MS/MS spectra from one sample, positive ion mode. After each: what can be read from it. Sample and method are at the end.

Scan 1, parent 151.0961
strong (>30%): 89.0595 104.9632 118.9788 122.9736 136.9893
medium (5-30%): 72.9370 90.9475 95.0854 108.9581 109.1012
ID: Likely formula C6H14O4 ([M+H]+, ion C6H15O4+). Much of the strong signal is not assigned to this ion. RT 16.5 min.

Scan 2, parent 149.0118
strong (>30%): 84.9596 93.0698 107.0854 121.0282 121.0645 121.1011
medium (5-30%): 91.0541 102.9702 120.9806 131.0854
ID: Neutral losses: C2H4 to 120.9806, C2H6O to 102.9702. RT 16.5 min.

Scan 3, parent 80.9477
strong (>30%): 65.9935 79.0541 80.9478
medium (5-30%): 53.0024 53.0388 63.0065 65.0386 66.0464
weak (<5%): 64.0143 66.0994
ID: Unknown. RT 16.5 min.

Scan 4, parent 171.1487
strong (>30%): 89.0708 [C3H9N2O+ (C6H10 lost)] 171.1489 [precursor]
medium (5-30%): 72.0443 [C3H6NO+ (C6H13N lost)]
weak (<5%): 57.0699 [C4H9+] 69.0698 [C5H9+] 73.0283 74.9308 83.0854 [C6H11+ (C3H8N2O lost)] 143.0855 157.0177
ID: Tentatively 3-Cyclohexyl-1,1-dimethylurea, CN(C)C(=O)NC1CCCCC1 or a related isomer (C9H18N2O, [M+H]+). Estimated probability 0.58. RT 16.5 min.
Structure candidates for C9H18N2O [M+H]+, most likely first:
  3-Cyclohexyl-1,1-dimethylurea, CN(C)C(=O)NC1CCCCC1: 0.37
  something else: 0.63

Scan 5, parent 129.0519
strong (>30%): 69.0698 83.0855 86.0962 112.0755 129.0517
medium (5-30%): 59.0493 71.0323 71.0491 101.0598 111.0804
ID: By mass alone: 59.0493 C3H7O+. RT 16.5 min.

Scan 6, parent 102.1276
strong (>30%): 102.1275 [precursor]
medium (5-30%): 74.0963 [C4H12N+ (C2H4 lost)]
weak (<5%): 56.0496 58.0652 [C3H8N+ (C3H8 lost)] 72.0806 [C4H10N+ (C2H6 lost)] 74.0599 85.0283
ID: [M+H]+ of C6H15N, probably Triethylamine, CCN(CC)CC. Likely class: Organonitrogen compounds. Estimated probability 0.76. RT 16.5 min.
Structure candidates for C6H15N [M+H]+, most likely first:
  Triethylamine, CCN(CC)CC: 0.76
  something else: 0.24

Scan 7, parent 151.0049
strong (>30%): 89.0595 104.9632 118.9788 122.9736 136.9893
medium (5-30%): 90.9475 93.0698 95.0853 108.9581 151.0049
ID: Reads as inorganic or metal-containing ion. Estimated probability 0.80. RT 16.6 min.

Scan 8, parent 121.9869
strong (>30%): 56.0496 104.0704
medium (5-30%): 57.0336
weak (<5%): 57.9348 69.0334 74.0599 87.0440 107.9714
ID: No confident match or formula. RT 16.6 min.

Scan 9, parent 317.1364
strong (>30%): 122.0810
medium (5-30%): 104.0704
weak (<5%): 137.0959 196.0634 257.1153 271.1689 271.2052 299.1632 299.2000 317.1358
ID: By mass alone: 122.0810 C4H12NO3+, 104.0704 C4H10NO2+. Ranked ion formulas (unconfirmed): C12H22N4O4P+ (70% of fragment height). RT 16.6 min.

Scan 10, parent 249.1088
strong (>30%): 161.0958 [C11H13O+ (CH5NaO3 lost)] 249.1093 [precursor]
medium (5-30%): 121.1009 [C9H13+] 151.1116 [C10H15O+ (C2H3NaO3 lost)] 165.1271 [C11H17O+ (CHNaO3 lost)] 189.1636 191.1428 203.1424 231.1377 231.1738
ID: Ion formula probably C12H18NaO4+. Estimated probability 0.59. RT 16.7 min.

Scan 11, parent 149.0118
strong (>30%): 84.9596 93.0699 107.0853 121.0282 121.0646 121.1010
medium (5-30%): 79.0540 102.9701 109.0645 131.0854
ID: Neutral losses: C2H6O to 102.9701. RT 16.7 min.

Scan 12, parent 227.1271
strong (>30%): 90.9765 121.0646 [C8H9O+]
medium (5-30%): 89.0596 [C4H9O2+] 93.0698 [C7H9+] 165.0907 [C10H13O2+ (C2H6O2 lost)] 185.1324 227.1267 [precursor]
weak (<5%): 157.1009 158.9641 209.1322
ID: Ion formula C12H19O4+; adduct and structure open. Estimated probability 0.94. RT 16.7 min.

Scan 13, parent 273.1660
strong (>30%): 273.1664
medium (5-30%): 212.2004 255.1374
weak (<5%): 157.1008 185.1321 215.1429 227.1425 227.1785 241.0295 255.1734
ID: By mass alone: 157.1008 C12H13+. RT 16.8 min.

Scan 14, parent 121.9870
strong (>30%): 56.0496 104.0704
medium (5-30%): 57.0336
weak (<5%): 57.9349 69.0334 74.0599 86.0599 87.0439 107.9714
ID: Not annotated. RT 16.8 min.

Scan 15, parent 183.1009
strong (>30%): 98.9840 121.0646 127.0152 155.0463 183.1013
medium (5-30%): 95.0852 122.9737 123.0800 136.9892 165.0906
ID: Likely formula C10H14O3 ([M+H]+, ion C10H15O3+). RT 16.8 min.

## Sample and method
Mass spectrometer: Q Exactive HF
Preparation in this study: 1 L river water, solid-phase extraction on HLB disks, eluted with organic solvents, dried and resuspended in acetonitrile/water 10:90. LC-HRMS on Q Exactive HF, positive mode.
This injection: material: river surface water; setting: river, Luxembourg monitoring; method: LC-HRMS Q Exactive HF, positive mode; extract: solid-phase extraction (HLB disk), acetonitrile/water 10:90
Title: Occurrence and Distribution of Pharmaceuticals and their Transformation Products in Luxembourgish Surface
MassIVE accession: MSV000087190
